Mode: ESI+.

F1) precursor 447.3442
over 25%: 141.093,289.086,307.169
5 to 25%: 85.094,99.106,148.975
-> Best ion formula, uncertain: C28H47O4+. Much of the strong signal is not assigned to this ion. RT 4122 s.

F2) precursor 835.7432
over 25%: 776.675 [C48H90NO6+ loss of C3H9N]
5 to 25%: 523.528,538.572,576.609,577.553 [C38H73O3+],578.529,650.666,777.736,817.828,818.851
-> Best ion formula, uncertain: C51H99N2O6+. This ion alone may not settle the call. Estimated probability 0.66. RT 4126 s.

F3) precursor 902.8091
over 25%: 597.557 [C41H73O2+],598.541,621.569,622.544,645.572,646.535 [C40H72NO5+]
5 to 25%: 599.520 [C36H71O6+],619.541,620.643,647.543 [C40H73NO5+•]
-> Best ion formula, uncertain: C57H108NO6+. Estimated probability 0.71. RT 4137 s.

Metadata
Organism: Mus musculus
MS platform: LTQ Orbitrap Velos
Preparation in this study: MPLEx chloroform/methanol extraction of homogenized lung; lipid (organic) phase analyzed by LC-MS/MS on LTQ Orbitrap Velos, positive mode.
Sample: time: 4 days; method: lipidomics LC-MS/MS positive mode, LTQ Orbitrap Velos; material: lung
Title: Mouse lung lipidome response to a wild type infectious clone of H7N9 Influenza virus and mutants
